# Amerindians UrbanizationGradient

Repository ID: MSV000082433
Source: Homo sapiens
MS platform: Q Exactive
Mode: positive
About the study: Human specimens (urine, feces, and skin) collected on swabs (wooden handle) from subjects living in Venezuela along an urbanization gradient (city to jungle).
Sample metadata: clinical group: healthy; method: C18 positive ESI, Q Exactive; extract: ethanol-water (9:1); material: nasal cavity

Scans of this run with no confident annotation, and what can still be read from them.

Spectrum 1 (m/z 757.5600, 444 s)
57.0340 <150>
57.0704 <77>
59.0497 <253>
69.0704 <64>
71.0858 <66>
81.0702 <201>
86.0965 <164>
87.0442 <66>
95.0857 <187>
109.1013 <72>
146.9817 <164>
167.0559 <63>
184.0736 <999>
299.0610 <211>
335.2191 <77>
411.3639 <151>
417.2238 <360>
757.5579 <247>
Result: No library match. No formula scored well. Fragments with one fitting formula: 109.1013 C8H13+, 95.0857 C7H11+, 87.0442 C4H7O2+, 86.0965 C5H12N+, 81.0702 C6H9+, 71.0858 C5H11+, 69.0704 C5H9+, 59.0497 C3H7O+, 57.0704 C4H9+, 57.0340 C3H5O+.

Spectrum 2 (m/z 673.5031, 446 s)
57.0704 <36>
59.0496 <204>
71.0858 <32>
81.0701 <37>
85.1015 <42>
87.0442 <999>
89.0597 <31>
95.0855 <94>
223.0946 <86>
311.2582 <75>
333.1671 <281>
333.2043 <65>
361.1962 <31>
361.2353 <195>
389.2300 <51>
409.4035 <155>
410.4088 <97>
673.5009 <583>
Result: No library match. No formula scored well. Fragments with one fitting formula: 95.0855 C7H11+, 87.0442 C4H7O2+, 59.0496 C3H7O+.

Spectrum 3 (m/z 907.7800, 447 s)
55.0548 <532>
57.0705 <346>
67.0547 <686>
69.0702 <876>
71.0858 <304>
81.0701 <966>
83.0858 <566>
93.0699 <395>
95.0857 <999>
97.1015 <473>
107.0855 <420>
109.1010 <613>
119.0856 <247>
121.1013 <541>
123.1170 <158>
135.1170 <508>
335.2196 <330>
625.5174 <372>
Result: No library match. No formula scored well. Fragments with one fitting formula: 135.1170 C10H15+, 123.1170 C9H15+, 119.0856 C9H11+, 109.1010 C8H13+, 107.0855 C8H11+, 97.1015 C7H13+, 95.0857 C7H11+, 93.0699 C7H9+, 83.0858 C6H11+, 81.0701 C6H9+, 71.0858 C5H11+, 69.0702 C5H9+, 67.0547 C5H7+, 57.0705 C4H9+, 55.0548 C4H7+.

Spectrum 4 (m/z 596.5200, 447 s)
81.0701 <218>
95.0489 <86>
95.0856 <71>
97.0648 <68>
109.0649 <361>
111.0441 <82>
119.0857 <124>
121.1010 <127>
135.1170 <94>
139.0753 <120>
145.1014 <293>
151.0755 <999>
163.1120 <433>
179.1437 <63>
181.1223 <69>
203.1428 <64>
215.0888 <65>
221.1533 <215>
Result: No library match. No formula scored well. Fragments with one fitting formula: 163.1120 C11H15O+, 145.1014 C11H13+, 135.1170 C10H15+, 119.0857 C9H11+, 95.0856 C7H11+, 81.0701 C6H9+.

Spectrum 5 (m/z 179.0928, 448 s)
58.0656 <505> = C3H8N+
59.0734 <52>
68.0499 <69> = C4H6N+
69.0449 <19>
88.0216 <25>
91.0543 <321>
95.0606 <243> = C5H7N2+ loss of C3H4N2O
96.0559 <26>
97.0760 <21>
110.0714 <33>
119.0492 <999>
120.0522 <152>
137.0823 <924> = C6H9N4+ loss of C2H2O
138.0665 <27>
138.1022 <28>
161.0831 <22>
162.1028 <31>
179.0934 <158> = precursor
Result: The ion is C8H11N4O+.

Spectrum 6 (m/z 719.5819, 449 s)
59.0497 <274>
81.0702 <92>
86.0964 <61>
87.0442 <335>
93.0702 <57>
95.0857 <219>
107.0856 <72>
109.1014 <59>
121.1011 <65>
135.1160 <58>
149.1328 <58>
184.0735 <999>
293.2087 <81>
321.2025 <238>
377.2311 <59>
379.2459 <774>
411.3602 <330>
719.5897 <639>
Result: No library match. No formula scored well. Fragments with one fitting formula: 149.1328 C11H17+, 109.1014 C8H13+, 107.0856 C8H11+, 95.0857 C7H11+, 93.0702 C7H9+, 87.0442 C4H7O2+, 86.0964 C5H12N+, 81.0702 C6H9+, 59.0497 C3H7O+.

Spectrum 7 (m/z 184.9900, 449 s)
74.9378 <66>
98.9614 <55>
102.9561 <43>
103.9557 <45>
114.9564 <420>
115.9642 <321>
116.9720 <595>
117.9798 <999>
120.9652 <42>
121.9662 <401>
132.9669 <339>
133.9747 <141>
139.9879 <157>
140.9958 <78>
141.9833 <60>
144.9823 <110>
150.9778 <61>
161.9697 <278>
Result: Reads as inorganic or metal-containing ion.

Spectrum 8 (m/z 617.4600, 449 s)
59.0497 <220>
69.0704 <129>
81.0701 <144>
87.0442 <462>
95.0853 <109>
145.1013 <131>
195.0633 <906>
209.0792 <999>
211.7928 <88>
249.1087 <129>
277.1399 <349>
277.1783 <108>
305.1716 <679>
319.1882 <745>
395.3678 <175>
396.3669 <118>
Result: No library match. No formula scored well. Fragments with one fitting formula: 145.1013 C11H13+, 95.0853 C7H11+, 87.0442 C4H7O2+, 81.0701 C6H9+, 69.0704 C5H9+, 59.0497 C3H7O+.

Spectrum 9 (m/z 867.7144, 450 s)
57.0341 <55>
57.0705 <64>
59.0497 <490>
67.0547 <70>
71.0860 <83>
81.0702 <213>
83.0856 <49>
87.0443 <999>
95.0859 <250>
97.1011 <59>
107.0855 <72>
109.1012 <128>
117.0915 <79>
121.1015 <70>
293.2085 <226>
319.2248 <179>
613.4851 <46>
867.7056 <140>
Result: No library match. No formula scored well. Fragments with one fitting formula: 117.0915 C6H13O2+, 109.1012 C8H13+, 107.0855 C8H11+, 97.1011 C7H13+, 95.0859 C7H11+, 87.0443 C4H7O2+, 81.0702 C6H9+, 71.0860 C5H11+, 67.0547 C5H7+, 59.0497 C3H7O+, 57.0705 C4H9+, 57.0341 C3H5O+.

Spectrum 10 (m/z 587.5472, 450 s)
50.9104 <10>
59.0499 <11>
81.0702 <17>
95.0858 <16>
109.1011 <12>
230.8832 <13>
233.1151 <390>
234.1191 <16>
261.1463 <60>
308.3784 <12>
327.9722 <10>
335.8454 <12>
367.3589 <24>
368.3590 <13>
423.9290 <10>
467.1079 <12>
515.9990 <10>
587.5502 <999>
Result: Tentative composition C36H72N2NaO2+. This ion alone may not settle the call.

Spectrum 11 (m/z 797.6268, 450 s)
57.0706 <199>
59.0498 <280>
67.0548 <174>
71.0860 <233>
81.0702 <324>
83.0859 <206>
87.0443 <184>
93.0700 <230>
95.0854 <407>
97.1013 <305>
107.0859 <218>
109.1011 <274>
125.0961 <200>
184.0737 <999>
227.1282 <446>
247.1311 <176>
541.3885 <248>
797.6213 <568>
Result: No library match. No formula scored well. Fragments with one fitting formula: 109.1011 C8H13+, 107.0859 C8H11+, 97.1013 C7H13+, 95.0854 C7H11+, 93.0700 C7H9+, 87.0443 C4H7O2+, 83.0859 C6H11+, 81.0702 C6H9+, 71.0860 C5H11+, 67.0548 C5H7+, 59.0498 C3H7O+, 57.0706 C4H9+.

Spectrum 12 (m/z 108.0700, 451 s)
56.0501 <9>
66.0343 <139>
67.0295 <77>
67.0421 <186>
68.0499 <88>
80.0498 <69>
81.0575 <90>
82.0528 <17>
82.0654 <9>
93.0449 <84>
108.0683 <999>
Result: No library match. No formula scored well. Fragments with one fitting formula: 93.0449 C5H5N2+, 80.0498 C5H6N+, 68.0499 C4H6N+, 67.0295 C3H3N2+, 66.0343 C4H4N+.

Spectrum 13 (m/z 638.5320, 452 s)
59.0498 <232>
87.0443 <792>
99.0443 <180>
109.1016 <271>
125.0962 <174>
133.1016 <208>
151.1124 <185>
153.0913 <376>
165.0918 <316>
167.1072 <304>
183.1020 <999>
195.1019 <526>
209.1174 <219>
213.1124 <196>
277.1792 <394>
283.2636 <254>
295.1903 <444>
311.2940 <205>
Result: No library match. Tentative formulas, best first: C38H72NO6+ (score 0.33, explains 100%). Fragments with one fitting formula: 165.0918 C10H13O2+, 151.1124 C10H15O+, 109.1016 C8H13+, 99.0443 C5H7O2+, 87.0443 C4H7O2+, 59.0498 C3H7O+.

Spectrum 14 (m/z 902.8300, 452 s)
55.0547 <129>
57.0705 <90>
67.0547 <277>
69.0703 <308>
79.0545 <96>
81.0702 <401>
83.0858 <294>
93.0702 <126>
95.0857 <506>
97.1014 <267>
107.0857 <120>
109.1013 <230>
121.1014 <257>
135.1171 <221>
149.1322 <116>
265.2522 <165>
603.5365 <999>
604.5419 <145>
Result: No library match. No formula scored well. Fragments with one fitting formula: 149.1322 C11H17+, 135.1171 C10H15+, 109.1013 C8H13+, 107.0857 C8H11+, 97.1014 C7H13+, 95.0857 C7H11+, 93.0702 C7H9+, 83.0858 C6H11+, 81.0702 C6H9+, 79.0545 C6H7+, 69.0703 C5H9+, 67.0547 C5H7+, 57.0705 C4H9+, 55.0547 C4H7+.

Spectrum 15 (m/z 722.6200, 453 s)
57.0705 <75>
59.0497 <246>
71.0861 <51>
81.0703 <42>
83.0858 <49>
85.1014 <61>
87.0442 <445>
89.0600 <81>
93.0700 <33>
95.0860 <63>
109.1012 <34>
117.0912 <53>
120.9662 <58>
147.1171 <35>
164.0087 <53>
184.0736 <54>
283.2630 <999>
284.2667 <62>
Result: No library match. Tentative formulas, best first: C46H80N3O3+ (score 0.19, explains 88%). Fragments with one fitting formula: 117.0912 C6H13O2+, 95.0860 C7H11+, 89.0600 C4H9O2+, 87.0442 C4H7O2+, 85.1014 C6H13+, 71.0861 C5H11+, 59.0497 C3H7O+, 57.0705 C4H9+.

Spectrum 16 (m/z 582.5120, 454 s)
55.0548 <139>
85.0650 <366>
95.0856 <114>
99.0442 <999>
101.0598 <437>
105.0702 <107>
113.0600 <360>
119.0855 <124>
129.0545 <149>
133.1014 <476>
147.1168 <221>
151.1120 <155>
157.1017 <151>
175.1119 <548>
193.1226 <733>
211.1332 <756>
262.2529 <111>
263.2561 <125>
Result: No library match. Tentative formulas, best first: C35H68NO5+ (score 0.43, explains 97%). Fragments with one fitting formula: 157.1017 C12H13+, 151.1120 C10H15O+, 147.1168 C11H15+, 119.0855 C9H11+, 113.0600 C6H9O2+, 105.0702 C8H9+, 101.0598 C5H9O2+, 99.0442 C5H7O2+, 95.0856 C7H11+, 85.0650 C5H9O+, 55.0548 C4H7+.

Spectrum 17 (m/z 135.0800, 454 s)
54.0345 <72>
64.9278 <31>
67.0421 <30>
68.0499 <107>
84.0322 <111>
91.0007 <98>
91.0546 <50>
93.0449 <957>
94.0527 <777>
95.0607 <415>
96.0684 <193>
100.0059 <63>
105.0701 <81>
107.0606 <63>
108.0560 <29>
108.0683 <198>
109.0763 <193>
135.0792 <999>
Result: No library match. No formula scored well. Neutral losses: HCN to 108.0683. Fragments with one fitting formula: 107.0606 C6H7N2+, 105.0701 C8H9+, 95.0607 C5H7N2+, 93.0449 C5H5N2+, 91.0546 C7H7+, 68.0499 C4H6N+.

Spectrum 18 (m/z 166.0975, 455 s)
81.0450 <38>
83.0606 <203> = C4H7N2+ loss of C4H5NO
95.0606 <28>
97.0760 <32>
107.0604 <78> = C6H7N2+ loss of C2H5NO
109.0763 <23>
122.0714 <530> = C6H8N3+ loss of C2H4O
123.0668 <32>
123.0751 <34>
123.0917 <41>
124.0871 <999> = C6H10N3+ loss of C2H2O
125.0823 <625>
125.9723 <27>
138.1025 <47> = C7H12N3+ loss of CO
148.0872 <88> = C8H10N3+ loss of H2O
149.0821 <14>
150.1028 <23>
166.0977 <418> = precursor
Result: Likely formula C8H11N3O ([M+H]+, ion C8H12N3O+).
Chance of each structure for C8H11N3O [M+H]+: N-[(2-methylpyrimidin-4-yl)methyl]acetamide, CC(=O)NCc1ccnc(C)n1 (0.05) | CC(=O)Cc1cnc(C)nc1N (in silico) (0.05) | Cc1ncc(CCC=O)c(N)n1 (in silico) (0.03) | other (0.87)

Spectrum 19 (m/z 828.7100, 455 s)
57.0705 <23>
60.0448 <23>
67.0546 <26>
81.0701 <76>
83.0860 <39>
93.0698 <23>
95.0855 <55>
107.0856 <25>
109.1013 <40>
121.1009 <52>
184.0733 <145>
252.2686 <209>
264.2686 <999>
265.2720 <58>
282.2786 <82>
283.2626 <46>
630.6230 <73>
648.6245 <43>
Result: Tentative composition C51H96NaO6+. The selected precursor is its M+1 isotope peak.

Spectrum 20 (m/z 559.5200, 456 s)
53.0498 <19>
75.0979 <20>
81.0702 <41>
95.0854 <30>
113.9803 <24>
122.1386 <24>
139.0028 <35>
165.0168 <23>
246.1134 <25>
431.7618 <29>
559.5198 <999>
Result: Tentative composition C34H68N2NaO2+. This ion alone may not settle the call.

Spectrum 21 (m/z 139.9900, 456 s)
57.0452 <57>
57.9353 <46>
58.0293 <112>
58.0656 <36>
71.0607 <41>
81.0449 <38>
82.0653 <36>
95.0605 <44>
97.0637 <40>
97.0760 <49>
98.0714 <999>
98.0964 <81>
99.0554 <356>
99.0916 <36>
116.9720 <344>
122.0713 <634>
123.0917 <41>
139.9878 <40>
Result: Reads as inorganic or metal-containing ion. This scan alone may not settle the call.

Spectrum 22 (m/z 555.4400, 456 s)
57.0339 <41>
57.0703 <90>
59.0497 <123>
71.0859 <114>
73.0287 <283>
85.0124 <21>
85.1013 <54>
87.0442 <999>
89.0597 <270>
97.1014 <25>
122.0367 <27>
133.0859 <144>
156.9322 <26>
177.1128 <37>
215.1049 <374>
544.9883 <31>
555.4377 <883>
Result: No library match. No formula scored well. Fragments with one fitting formula: 89.0597 C4H9O2+, 87.0442 C4H7O2+, 85.1013 C6H13+, 73.0287 C3H5O2+, 71.0859 C5H11+, 59.0497 C3H7O+, 57.0703 C4H9+. Commonly read as 89.0597 (polyethylene glycol unit), though other structures fit.

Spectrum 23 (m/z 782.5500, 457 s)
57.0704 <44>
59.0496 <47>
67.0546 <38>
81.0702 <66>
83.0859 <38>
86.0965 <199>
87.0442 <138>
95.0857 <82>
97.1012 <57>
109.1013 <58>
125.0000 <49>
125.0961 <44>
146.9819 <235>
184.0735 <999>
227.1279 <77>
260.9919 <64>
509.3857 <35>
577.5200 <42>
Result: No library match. No formula scored well. Fragments with one fitting formula: 109.1013 C8H13+, 97.1012 C7H13+, 95.0857 C7H11+, 87.0442 C4H7O2+, 86.0965 C5H12N+, 81.0702 C6H9+.

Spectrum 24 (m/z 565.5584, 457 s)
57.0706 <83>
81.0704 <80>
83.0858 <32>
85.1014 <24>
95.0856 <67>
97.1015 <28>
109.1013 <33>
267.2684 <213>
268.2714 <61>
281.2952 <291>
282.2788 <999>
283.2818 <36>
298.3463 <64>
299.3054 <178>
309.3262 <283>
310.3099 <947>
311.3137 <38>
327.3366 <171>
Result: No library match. No formula scored well. Fragments with one fitting formula: 95.0856 C7H11+, 81.0704 C6H9+, 57.0706 C4H9+.

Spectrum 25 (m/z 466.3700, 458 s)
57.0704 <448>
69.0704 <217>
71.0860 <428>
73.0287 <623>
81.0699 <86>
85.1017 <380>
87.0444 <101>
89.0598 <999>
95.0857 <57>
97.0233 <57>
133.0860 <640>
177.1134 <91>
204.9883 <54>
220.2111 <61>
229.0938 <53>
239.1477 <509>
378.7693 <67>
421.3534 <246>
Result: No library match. No formula scored well. Fragments with one fitting formula: 95.0857 C7H11+, 89.0598 C4H9O2+, 87.0444 C4H7O2+, 85.1017 C6H13+, 81.0699 C6H9+, 73.0287 C3H5O2+, 71.0860 C5H11+, 69.0704 C5H9+, 57.0704 C4H9+. Commonly read as 89.0598 (polyethylene glycol unit), though other structures fit.
